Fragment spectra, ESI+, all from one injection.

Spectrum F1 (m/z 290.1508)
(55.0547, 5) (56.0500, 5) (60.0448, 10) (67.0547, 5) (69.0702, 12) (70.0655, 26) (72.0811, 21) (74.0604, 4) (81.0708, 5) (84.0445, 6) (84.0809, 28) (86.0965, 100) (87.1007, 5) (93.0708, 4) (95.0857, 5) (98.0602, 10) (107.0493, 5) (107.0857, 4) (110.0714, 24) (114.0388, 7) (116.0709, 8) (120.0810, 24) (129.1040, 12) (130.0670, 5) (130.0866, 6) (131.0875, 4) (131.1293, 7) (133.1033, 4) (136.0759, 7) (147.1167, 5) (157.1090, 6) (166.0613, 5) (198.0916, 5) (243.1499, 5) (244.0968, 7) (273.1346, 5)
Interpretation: Low-mass fragments fit 131.1293 C5H15N4+, 120.0810 C8H10N+, 116.0709 C5H10NO2+, 95.0857 C7H11+, 86.0965 C5H12N+, 84.0809 C5H10N+, 84.0445 C4H6NO+, 81.0708 C6H9+, 72.0811 C4H10N+, 70.0655 C4H8N+, 69.0702 C5H9+, 67.0547 C5H7+, 60.0448 C2H6NO+, 56.0500 C3H6N+. Tentative formulas, best first: C15H20N3O3+ 0.15. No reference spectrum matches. tR 137 s.

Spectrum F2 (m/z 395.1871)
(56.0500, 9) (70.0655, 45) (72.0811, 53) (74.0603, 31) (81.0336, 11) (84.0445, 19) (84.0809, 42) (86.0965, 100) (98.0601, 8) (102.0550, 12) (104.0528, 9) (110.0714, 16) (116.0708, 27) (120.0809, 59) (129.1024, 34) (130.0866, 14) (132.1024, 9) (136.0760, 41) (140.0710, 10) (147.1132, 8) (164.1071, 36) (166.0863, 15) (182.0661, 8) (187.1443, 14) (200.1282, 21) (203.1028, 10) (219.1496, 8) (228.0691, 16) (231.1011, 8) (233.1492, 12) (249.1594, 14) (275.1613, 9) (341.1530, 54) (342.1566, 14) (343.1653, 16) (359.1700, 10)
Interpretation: Low-mass fragments fit 120.0809 C8H10N+, 116.0708 C5H10NO2+, 102.0550 C4H8NO2+, 86.0965 C5H12N+, 84.0809 C5H10N+, 84.0445 C4H6NO+, 74.0603 C3H8NO+, 72.0811 C4H10N+, 70.0655 C4H8N+, 56.0500 C3H6N+. No formula scored well. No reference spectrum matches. tR 97 s.

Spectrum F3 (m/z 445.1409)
(70.0655, 37) [C4H8N+] (72.0811, 46) [C4H10N+] (74.0604, 7) [C3H8NO+] (84.0445, 8) [C4H6NO+] (84.0809, 15) [C5H10N+] (86.0965, 68) [C5H12N+] (88.0216, 8) [C3H6NS+] (99.0553, 9) [C4H7N2O+] (101.0711, 9) [C4H9N2O+] (110.0714, 6) (116.0708, 10) [C5H10NO2+] (120.0808, 5) [C8H10N+] (129.1025, 15) [C6H13N2O+] (130.0865, 6) [C6H12NO2+] (132.0480, 6) [C5H10NOS+] (136.0760, 6) [C8H10NO+] (142.0865, 11) [C7H12NO2+] (143.1181, 6) [C7H15N2O+] (159.0589, 8) [C6H11N2OS+] (171.1127, 6) [C8H15N2O2+] (173.0923, 5) [C7H13N2O3+] (173.1285, 9) [C8H17N2O2+] (175.0537, 10) (177.0694, 9) (183.0420, 5) (183.1132, 5) (184.0970, 13) [C9H14NO3+] (201.1238, 11) [C9H17N2O3+] (214.1189, 5) [C7H21NO4P+] (215.1392, 5) [C10H19N2O3+] (217.1185, 14) (228.1344, 7) [C8H23NO4P+] (229.1547, 5) [C11H21N2O3+] (261.1262, 23) (347.1637, 100) [C15H27N2O5S+ (loss of H3PO4)] (348.1669, 21)
Interpretation: Likely formula C15H29N2O9PS ([M+H]+, ion C15H30N2O9PS+). Estimated probability 0.71. tR 96 s.

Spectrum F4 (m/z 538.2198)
(56.0499, 7) [C3H6N+] (70.0655, 61) [C4H8N+] (72.0811, 100) [C4H10N+] (74.0603, 9) [C3H8NO+] (84.0445, 21) [C4H6NO+] (84.0809, 29) [C5H10N+] (86.0965, 98) [C5H12N+] (87.0554, 8) [C3H7N2O+] (101.0711, 8) [C4H9N2O+] (102.0550, 13) [C4H8NO2+] (104.0531, 7) [C4H10NS+] (110.0714, 14) [C5H8N3+] (116.0707, 15) [C5H10NO2+] (120.0810, 49) [C8H10N+] (129.1024, 21) [C6H13N2O+] (130.0504, 7) [C5H8NO3+] (130.0865, 8) [C6H12NO2+] (136.0760, 31) [C8H10NO+] (143.1183, 8) [C7H15N2O+] (147.0765, 8) [C5H11N2O3+] (159.1128, 10) [C7H15N2O2+] (164.1074, 7) [C10H14NO+] (187.1079, 10) [C8H15N2O3+] (191.1177, 7) [C11H15N2O+] (201.1237, 7) [C9H17N2O3+] (206.1178, 46) [C12H16NO2+] (207.1220, 6) (220.1329, 8) [C13H18NO2+] (221.1284, 13) [C12H17N2O2+] (222.1125, 66) [C12H16NO3+] (223.1167, 8) (277.1903, 21) [C16H25N2O2+] (294.2170, 22) [C16H28N3O2+] (310.2110, 7) [C16H28N3O3+] (458.2654, 83) [C25H36N3O5+ (loss of SO3)] (459.2683, 26)
Interpretation: Tentative composition C25H36N3O8S+. Estimated probability 0.65. tR 135 s.

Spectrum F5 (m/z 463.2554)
(70.0654, 33) [C4H8N+] (72.0811, 33) [C4H10N+] (74.0603, 4) (84.0445, 8) [C4H6NO+] (84.0809, 17) [C5H10N+] (86.0965, 100) [C5H12N+] (87.0998, 4) (101.0711, 4) (102.0550, 7) [C4H8NO2+] (104.0528, 5) (110.0714, 7) [C5H8N3+] (116.0707, 34) [C5H10NO2+] (120.0809, 32) [C8H10N+] (129.1024, 12) [C6H13N2O+] (130.0866, 6) [C6H12NO2+] (131.1181, 4) [C6H15N2O+] (136.0760, 83) [C8H10NO+] (137.0794, 8) (143.1181, 17) [C7H15N2O+] (147.1127, 4) (157.1335, 20) [C8H17N2O+] (166.0862, 10) [C9H12NO2+] (171.1128, 11) [C8H15N2O2+] (173.1286, 5) [C8H17N2O2+] (185.1288, 16) [C9H17N2O2+] (199.1808, 5) [C11H23N2O+] (201.1237, 4) [C9H17N2O3+] (221.1286, 4) [C12H17N2O2+] (231.1135, 4) [C13H15N2O2+] (242.1498, 4) [C11H20N3O3+] (249.1594, 5) [C14H21N2O2+] (251.1386, 9) [C13H19N2O3+] (277.1179, 8) [C14H17N2O4+ (loss of C9H18N2O2)] (279.1333, 21) [C14H19N2O4+ (loss of C9H16N2O2)] (380.2177, 4) (410.2281, 4)
Interpretation: Tentative composition C23H35N4O6+. Estimated probability 0.57. tR 136 s.

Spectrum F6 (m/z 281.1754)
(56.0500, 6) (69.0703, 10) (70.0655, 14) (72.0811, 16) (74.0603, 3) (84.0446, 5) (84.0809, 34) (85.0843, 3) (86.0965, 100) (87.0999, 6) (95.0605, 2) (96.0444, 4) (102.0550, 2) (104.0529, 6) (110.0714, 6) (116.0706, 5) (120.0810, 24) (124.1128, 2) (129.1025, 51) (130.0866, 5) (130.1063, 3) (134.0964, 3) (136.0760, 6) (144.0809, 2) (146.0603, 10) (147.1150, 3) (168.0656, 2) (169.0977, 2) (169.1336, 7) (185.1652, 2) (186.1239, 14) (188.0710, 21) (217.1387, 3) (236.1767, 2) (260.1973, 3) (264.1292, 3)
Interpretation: Low-mass fragments fit 120.0810 C8H10N+, 86.0965 C5H12N+, 84.0809 C5H10N+, 72.0811 C4H10N+, 70.0655 C4H8N+, 69.0703 C5H9+, 56.0500 C3H6N+. No formula scored well. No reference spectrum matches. tR 119 s.

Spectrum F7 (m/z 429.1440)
(70.0654, 31) [C4H8N+] (72.0811, 64) [C4H10N+] (74.0602, 4) [C3H8NO+] (84.0445, 7) [C4H6NO+] (84.0809, 14) [C5H10N+] (86.0965, 100) [C5H12N+] (102.0550, 5) [C4H8NO2+] (110.0714, 8) (116.0707, 11) [C5H10NO2+] (120.0809, 21) [C8H10N+] (129.1024, 10) [C6H13N2O+] (130.0865, 5) [C6H12NO2+] (132.1021, 6) [C6H14NO2+] (136.0760, 27) [C8H10NO+] (143.1181, 12) [C7H15N2O+] (157.1337, 4) (159.0587, 7) [C6H11N2OS+] (171.1129, 6) [C8H15N2O2+] (171.1492, 10) [C9H19N2O+] (173.1285, 10) [C8H17N2O2+] (183.1493, 4) [C10H19N2O+] (184.0969, 4) [C9H14NO3+] (185.1650, 6) [C10H21N2O+] (197.1288, 4) (199.1444, 10) [C10H19N2O2+] (199.1809, 9) [C11H23N2O+] (201.1238, 8) [C9H17N2O3+] (203.1391, 6) [C9H19N2O3+] (227.1756, 6) [C12H23N2O2+] (229.1542, 4) [C11H21N2O3+ (loss of C4H9O5PS)] (231.1701, 9) [C11H23N2O3+ (loss of C4H7O5PS)] (235.1440, 10) (243.1346, 5) (261.1258, 8) (331.1679, 24) [C15H27N2O4S+ (loss of H3PO4)] (332.1714, 5)
Interpretation: Tentative composition C15H30N2O8PS+. Estimated probability 0.68. tR 151 s.
Candidates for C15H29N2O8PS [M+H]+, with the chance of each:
- butanoyl-4'-phosphopantetheine, CCCC(=O)SCCNC(=O)CCNC(=O)C(O)C(C)(C)COP(=O)(O)O: 23%
- something else: 77%

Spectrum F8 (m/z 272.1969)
(55.0548, 4) [C4H7+] (60.0448, 3) (70.0655, 17) [C4H8N+] (72.0811, 63) [C4H10N+] (84.0446, 4) [C4H6NO+ (loss of C9H20N2O2)] (84.0809, 19) [C5H10N+ (loss of C8H16N2O3)] (86.0965, 29) [C5H12N+ (loss of C8H14N2O3)] (99.0917, 5) [C5H11N2+ (loss of C8H15NO3)] (100.0758, 100) [C5H10NO+ (loss of C8H16N2O2)] (101.0790, 6) (110.0716, 4) (114.0915, 10) [C6H12NO+ (loss of C7H14N2O2)] (115.0869, 3) (116.0707, 6) [C5H10NO2+ (loss of C8H16N2O)] (118.0864, 9) [C5H12NO2+ (loss of C8H14N2O)] (120.0811, 4) (121.0650, 8) [C8H9O+ (loss of C5H17N3O2)] (126.0222, 13) (127.0869, 4) (129.1025, 18) [C6H13N2O+ (loss of C7H13NO2)] (130.0868, 4) [C6H12NO2+ (loss of C7H14N2O)] (139.0028, 6) (143.1180, 3) (147.1131, 3) (149.0600, 11) [C9H9O2+ (loss of C4H17N3O)] (156.1385, 7) [C9H18NO+ (loss of C4H8N2O2)] (157.0136, 3) (171.1493, 17) [C9H19N2O+ (loss of C4H7NO2)] (210.0766, 4) (212.1760, 28) [C11H22N3O+ (loss of C2H4O2)] (213.1597, 13) [C11H21N2O2+ (loss of C2H5NO)] (213.1794, 5) (228.0865, 4) (230.1864, 14) [C11H24N3O2+ (loss of C2H2O)] (256.1906, 9) (272.1967, 11) [precursor]
Interpretation: Tentative composition C13H26N3O3+. Class: Carboxylic acids and derivatives. Estimated probability 0.70. tR 81 s.

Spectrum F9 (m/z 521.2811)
(56.0500, 3) (70.0654, 23) [C4H8N+] (72.0810, 24) [C4H10N+] (74.0603, 3) (84.0445, 8) [C4H6NO+] (84.0808, 12) [C5H10N+] (86.0965, 100) [C5H12N+] (87.0553, 3) (87.0997, 5) (101.0711, 3) (102.0549, 5) [C4H8NO2+] (104.0529, 3) (110.0714, 5) [C5H8N3+] (116.0706, 6) [C5H10NO2+] (120.0809, 34) [C8H10N+] (121.0842, 2) (128.1071, 3) (129.1024, 11) [C6H13N2O+] (130.0865, 4) (132.1021, 3) (136.0760, 11) [C8H10NO+] (143.1180, 4) (147.1130, 3) (157.1337, 5) [C8H17N2O+] (166.0863, 10) [C9H12NO2+] (171.1129, 3) (183.1132, 3) (197.1283, 3) (200.1401, 3) (201.1240, 5) [C9H17N2O3+] (215.1391, 2) (228.1344, 3) (229.1181, 4) (242.1501, 4) (279.1696, 19) [C15H23N2O3+] (280.1727, 3)
Interpretation: Tentative composition C22H41N4O10+. This ion alone may not settle the call. Estimated probability 0.51. tR 140 s.

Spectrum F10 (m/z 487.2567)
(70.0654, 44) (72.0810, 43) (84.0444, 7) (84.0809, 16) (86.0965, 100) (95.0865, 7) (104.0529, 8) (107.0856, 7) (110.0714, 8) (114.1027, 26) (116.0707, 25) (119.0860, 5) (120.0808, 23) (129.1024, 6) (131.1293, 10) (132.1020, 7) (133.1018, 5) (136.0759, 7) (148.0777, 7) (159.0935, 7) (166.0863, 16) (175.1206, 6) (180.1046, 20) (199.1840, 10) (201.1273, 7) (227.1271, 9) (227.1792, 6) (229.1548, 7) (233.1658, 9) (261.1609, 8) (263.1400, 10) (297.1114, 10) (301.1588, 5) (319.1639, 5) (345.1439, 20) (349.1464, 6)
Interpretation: Low-mass fragments fit 133.1018 C10H13+, 131.1293 C5H15N4+, 120.0808 C8H10N+, 119.0860 C9H11+, 116.0707 C5H10NO2+, 107.0856 C8H11+, 95.0865 C7H11+, 86.0965 C5H12N+, 84.0809 C5H10N+, 84.0444 C4H6NO+, 72.0810 C4H10N+, 70.0654 C4H8N+. No formula scored well. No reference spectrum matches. tR 184 s.

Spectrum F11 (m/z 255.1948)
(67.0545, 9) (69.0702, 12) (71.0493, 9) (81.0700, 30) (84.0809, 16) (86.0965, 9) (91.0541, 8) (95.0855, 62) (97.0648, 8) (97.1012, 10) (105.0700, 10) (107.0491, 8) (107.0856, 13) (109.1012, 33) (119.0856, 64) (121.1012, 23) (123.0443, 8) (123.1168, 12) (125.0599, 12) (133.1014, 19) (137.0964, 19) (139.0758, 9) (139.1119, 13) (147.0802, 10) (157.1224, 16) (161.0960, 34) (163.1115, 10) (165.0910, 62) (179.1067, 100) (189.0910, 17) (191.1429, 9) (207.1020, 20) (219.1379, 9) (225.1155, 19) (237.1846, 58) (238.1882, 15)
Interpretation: Precursor loses H2O to 237.1846. Low-mass fragments fit 123.1168 C9H15+, 109.1012 C8H13+, 107.0856 C8H11+, 97.1012 C7H13+, 95.0855 C7H11+, 81.0700 C6H9+, 69.0702 C5H9+, 67.0545 C5H7+. No formula scored well. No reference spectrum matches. tR 180 s.

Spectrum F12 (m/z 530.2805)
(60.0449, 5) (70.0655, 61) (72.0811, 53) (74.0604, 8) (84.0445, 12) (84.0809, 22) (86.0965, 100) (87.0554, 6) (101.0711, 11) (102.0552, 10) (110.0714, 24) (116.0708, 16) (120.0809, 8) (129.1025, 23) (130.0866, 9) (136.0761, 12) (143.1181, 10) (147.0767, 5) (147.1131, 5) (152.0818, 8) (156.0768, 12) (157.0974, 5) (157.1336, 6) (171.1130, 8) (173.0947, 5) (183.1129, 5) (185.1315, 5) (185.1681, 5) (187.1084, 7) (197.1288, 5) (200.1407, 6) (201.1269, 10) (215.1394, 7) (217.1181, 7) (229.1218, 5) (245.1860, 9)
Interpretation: Low-mass fragments fit 120.0809 C8H10N+, 116.0708 C5H10NO2+, 102.0552 C4H8NO2+, 101.0711 C4H9N2O+, 87.0554 C3H7N2O+, 86.0965 C5H12N+, 84.0809 C5H10N+, 84.0445 C4H6NO+, 74.0604 C3H8NO+, 72.0811 C4H10N+, 70.0655 C4H8N+. No formula scored well. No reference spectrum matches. tR 108 s.

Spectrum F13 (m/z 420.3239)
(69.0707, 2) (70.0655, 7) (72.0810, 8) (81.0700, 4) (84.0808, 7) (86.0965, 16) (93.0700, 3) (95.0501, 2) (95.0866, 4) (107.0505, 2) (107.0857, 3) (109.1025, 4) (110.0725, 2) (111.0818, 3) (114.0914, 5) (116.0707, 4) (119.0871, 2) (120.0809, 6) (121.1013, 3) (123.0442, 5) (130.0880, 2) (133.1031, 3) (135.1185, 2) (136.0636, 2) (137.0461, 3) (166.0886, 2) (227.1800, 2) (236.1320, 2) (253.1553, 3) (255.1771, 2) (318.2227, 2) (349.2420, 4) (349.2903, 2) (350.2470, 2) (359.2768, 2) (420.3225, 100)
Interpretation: Low-mass fragments fit 120.0809 C8H10N+, 116.0707 C5H10NO2+, 111.0818 C7H11O+, 109.1025 C8H13+, 107.0857 C8H11+, 107.0505 C7H7O+, 95.0866 C7H11+, 95.0501 C6H7O+, 93.0700 C7H9+, 86.0965 C5H12N+, 84.0808 C5H10N+, 81.0700 C6H9+, 72.0810 C4H10N+, 70.0655 C4H8N+, 69.0707 C5H9+. Tentative formulas, best first: C22H47NO4P+ 0.12. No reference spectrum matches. tR 193 s.

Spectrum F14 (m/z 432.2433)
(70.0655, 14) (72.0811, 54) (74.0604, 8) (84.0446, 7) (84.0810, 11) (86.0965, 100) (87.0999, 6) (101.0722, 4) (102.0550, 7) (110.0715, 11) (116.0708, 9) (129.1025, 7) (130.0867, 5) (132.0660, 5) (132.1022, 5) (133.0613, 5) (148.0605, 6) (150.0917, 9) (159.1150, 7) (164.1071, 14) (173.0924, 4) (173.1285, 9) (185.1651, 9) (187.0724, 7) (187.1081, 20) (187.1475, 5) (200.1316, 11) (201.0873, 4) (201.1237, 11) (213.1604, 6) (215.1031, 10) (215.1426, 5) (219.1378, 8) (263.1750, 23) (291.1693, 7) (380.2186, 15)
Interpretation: Low-mass fragments fit 132.0660 C5H10NO3+, 116.0708 C5H10NO2+, 102.0550 C4H8NO2+, 86.0965 C5H12N+, 84.0810 C5H10N+, 84.0446 C4H6NO+, 74.0604 C3H8NO+, 72.0811 C4H10N+, 70.0655 C4H8N+. No formula scored well. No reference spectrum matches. tR 74 s.

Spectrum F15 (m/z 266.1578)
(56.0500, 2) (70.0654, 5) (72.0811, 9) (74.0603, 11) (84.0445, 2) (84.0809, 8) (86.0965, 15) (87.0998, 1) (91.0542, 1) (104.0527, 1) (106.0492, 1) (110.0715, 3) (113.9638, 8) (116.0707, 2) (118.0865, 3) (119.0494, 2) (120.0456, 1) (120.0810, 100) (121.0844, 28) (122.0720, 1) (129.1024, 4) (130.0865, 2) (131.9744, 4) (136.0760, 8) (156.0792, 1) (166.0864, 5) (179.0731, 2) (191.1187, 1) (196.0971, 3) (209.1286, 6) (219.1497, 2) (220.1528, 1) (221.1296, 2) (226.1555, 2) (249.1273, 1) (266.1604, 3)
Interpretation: Tentatively Phenylalanylvaline, CC(C)C(NC(=O)C(N)Cc1ccccc1)C(=O)O or a related isomer (C14H20N2O3, [M+H]+). What was isolated is the M+1 isotope of that ion. Estimated probability 0.54. tR 81 s.

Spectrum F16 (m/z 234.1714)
(55.0547, 8) [C4H7+ (loss of C7H17NO4)] (56.0501, 7) [C3H6N+ (loss of C8H18O4)] (62.0605, 14) [C2H8NO+ (loss of C9H16O3)] (69.0702, 17) [C5H9+ (loss of C6H15NO4)] (70.0654, 37) [C4H8N+ (loss of C7H16O4)] (72.0447, 13) [C3H6NO+ (loss of C8H18O3)] (72.0811, 53) [C4H10N+ (loss of C7H14O4)] (74.0602, 13) [C3H8NO+ (loss of C8H16O3)] (84.0446, 8) [C4H6NO+ (loss of C7H18O3)] (84.0809, 56) [C5H10N+ (loss of C6H14O4)] (85.0657, 7) [C5H9O+ (loss of C6H15NO3)] (86.0965, 82) [C5H12N+ (loss of C6H12O4)] (88.0394, 8) [C3H6NO2+ (loss of C8H18O2)] (95.0855, 13) [C7H11+ (loss of C4H13NO4)] (104.0707, 87) [C4H10NO2+ (loss of C7H14O2)] (110.0714, 22) (114.0663, 65) (116.0708, 10) (120.0809, 21) [C8H10N+ (loss of C3H14O4)] (129.1024, 16) (130.0881, 10) (132.0657, 27) [C5H10NO3+ (loss of C6H14O)] (136.0777, 7) (137.0461, 11) (144.0811, 20) (145.0843, 11) (146.1176, 8) [C7H16NO2+ (loss of C4H8O2)] (156.1384, 84) [C9H18NO+ (loss of C2H6O3)] (157.1419, 9) (174.1490, 100) [C9H20NO2+ (loss of C2H4O2)] (175.1548, 12) (190.0945, 9) (216.1233, 12) (216.1593, 34) [C11H22NO3+ (loss of H2O)] (217.0751, 25) (234.1695, 61) [precursor]
Interpretation: Likely formula C11H23NO4 ([M+H]+, ion C11H24NO4+). Estimated probability 0.88. tR 110 s.
Candidates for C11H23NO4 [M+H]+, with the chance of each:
- CCCCCC(O)C(CC(=O)O)NCCO (in silico): 11%
- something else: 89%

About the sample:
Organism or sample type: Mus musculus
Acquired on: Q-Exactive
Preparation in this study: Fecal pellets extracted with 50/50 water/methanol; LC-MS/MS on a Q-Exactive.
Extract: 50/50 water/methanol
Cage: 6
Dose: 6 weeks
Medium: high-fat diet
Setting: In chamber
Time: collection 1
Genotype: LDLR knockout
Material: feces
Latitude and longitude as deposited: 32.84 N, 117.26 W
Treatment: intermittent hypoxia (IHH)
Title: Mouse Fecal Metabolites
Tags: Mouse, Fecal, Feces
